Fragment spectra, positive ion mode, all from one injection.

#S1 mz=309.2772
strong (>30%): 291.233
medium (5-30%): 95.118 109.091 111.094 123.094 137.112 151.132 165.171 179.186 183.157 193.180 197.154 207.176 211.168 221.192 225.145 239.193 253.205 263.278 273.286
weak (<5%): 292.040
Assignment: The ion is C20H37O2+. A better scan would help confirm this. Much of the strong signal is not assigned to this ion. RT 26.0 min.

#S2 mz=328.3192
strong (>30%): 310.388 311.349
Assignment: The ion is C20H42NO2+. Much of the strong signal is not assigned to this ion. RT 26.7 min.

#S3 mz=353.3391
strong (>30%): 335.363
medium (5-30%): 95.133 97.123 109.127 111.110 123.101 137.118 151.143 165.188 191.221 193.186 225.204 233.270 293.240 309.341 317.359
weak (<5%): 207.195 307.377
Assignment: The ion is C23H45O2+. A better scan would help confirm this. Much of the strong signal is not assigned to this ion. RT 26.3 min.

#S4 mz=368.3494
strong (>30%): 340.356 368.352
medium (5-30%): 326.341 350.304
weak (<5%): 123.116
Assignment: Ion formula probably C23H46NO2+. RT 25.8 min.
Assigned peaks: 123.116 C9H15+ | 326.341 C21H44NO+ (C2H2O lost) | 340.356 C22H46NO+ (CO lost) | 368.352 C23H46NO2+ precursor

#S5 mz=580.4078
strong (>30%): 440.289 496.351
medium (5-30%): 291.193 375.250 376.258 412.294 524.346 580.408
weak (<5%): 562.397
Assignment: Ion formula probably C35H54N3O4+. RT 26.2 min.
Assigned peaks: 376.258 C21H34N3O3+ | 412.294 C25H38N3O2+ (C10H16O2 lost) | 440.289 C26H38N3O3+ (C9H16O lost) | 496.351 C30H46N3O3+ (C5H8O lost) | 524.346 C31H46N3O4+ (C4H8 lost) | 562.397 C35H52N3O3+ (H2O lost) | 580.408 C35H54N3O4+ precursor

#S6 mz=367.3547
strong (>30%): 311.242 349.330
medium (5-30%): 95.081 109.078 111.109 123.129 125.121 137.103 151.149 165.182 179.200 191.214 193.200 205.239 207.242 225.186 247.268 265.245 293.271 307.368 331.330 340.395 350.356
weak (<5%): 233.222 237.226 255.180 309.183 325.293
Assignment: The ion is C24H47O2+. A better scan would help confirm this. Much of the strong signal is not assigned to this ion. RT 26.4 min.

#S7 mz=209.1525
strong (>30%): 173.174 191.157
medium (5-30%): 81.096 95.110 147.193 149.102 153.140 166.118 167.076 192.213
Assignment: The ion is C13H21O2+. A better scan would help confirm this. Much of the strong signal is not assigned to this ion. RT 25.9 min.

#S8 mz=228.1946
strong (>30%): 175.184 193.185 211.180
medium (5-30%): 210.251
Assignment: The ion is C13H26NO2+. A better scan would help confirm this. Much of the strong signal is not assigned to this ion. RT 26.1 min.

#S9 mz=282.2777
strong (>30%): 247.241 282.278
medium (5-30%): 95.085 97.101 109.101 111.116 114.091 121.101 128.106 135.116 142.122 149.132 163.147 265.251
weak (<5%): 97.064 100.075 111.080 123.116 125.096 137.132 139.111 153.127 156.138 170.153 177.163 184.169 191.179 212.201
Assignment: A weak lead: FA 18:1 amide, C18H35NO, [M+H]+. RT 26.1 min.
Assigned peaks: 95.085 C7H11+ (C11H25NO lost) | 97.064 C6H9O+ (C12H27N lost) | 97.101 C7H13+ (C11H23NO lost) | 100.075 C5H10NO+ (C13H26 lost) | 109.101 C8H13+ (C10H23NO lost) | 111.080 C7H11O+ (C11H25N lost) | 111.116 C8H15+ (C10H21NO lost) | 114.091 C6H12NO+ (C12H24 lost) | 121.101 C9H13+ (C9H23NO lost) | 123.116 C9H15+ (C9H21NO lost) | 125.096 C8H13O+ (C10H23N lost) | 128.106 C7H14NO+ (C11H22 lost) | 135.116 C10H15+ (C8H21NO lost) | 137.132 C10H17+ (C8H19NO lost) | 139.111 C9H15O+ (C9H21N lost) | 142.122 C8H16NO+ (C10H20 lost) | 149.132 C11H17+ (C7H19NO lost) | 153.127 C10H17O+ (C8H19N lost) | 156.138 C9H18NO+ (C9H18 lost) | 170.153 C10H20NO+ (C8H16 lost) | 184.169 C11H22NO+ (C7H14 lost) | 212.201 C13H26NO+ (C5H10 lost) | 247.241 C18H31+ (H2O + NH3 lost) | 265.251 C18H33O+ (NH3 lost) | 282.278 C18H36NO+ precursor

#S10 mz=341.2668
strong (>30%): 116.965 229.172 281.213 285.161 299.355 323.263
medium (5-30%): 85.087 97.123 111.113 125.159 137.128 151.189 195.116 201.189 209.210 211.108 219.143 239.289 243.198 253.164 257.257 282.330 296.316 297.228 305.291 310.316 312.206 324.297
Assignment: The ion is C20H37O4+. Another ion of the same compound would help confirm this. RT 26.0 min.

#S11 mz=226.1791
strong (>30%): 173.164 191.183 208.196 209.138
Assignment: Ion formula probably C13H24NO2+. A better scan would help confirm this. Much of the strong signal is not assigned to this ion. RT 26.2 min.

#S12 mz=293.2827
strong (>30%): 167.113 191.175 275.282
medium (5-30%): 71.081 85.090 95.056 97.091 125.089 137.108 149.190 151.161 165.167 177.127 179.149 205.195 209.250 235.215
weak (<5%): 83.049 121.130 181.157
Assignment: The ion is C20H37O+. A better scan would help confirm this. Much of the strong signal is not assigned to this ion. RT 25.7 min.

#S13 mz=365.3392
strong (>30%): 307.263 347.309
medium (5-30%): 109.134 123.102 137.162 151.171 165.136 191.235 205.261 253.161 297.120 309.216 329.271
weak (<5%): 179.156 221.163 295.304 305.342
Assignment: The ion is C24H45O2+. A better scan would help confirm this. Much of the strong signal is not assigned to this ion. RT 26.7 min.

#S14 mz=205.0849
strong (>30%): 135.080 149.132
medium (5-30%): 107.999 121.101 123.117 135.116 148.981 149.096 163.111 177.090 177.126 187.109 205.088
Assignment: Ion formula probably C12H13O3+. RT 26.1 min.
Assigned peaks: 121.101 C9H13+ (C3O3 lost) | 135.080 C9H11O+ (C3H2O2 lost) | 149.096 C10H13O+ (C2O2 lost) | 177.090 C11H13O2+ (CO lost)

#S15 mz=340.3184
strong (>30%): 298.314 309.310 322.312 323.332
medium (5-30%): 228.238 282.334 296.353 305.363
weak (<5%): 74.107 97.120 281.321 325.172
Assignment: Ion formula probably C21H42NO2+. RT 26.5 min.

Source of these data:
Organism: Homo sapiens
Acquired on: LTQ Orbitrap Velos
Sample: method: lipidomics, positive mode, HSS T3 column, LTQ Orbitrap Velos; treatment: icMERS-CoV infection; material: primary human microvascular endothelial cells; extract: MPLEx chloroform phase (lipids); time: 36 h
Study: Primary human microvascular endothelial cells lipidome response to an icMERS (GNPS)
Tags: omics, lipidomics, MERS-CoV
Repository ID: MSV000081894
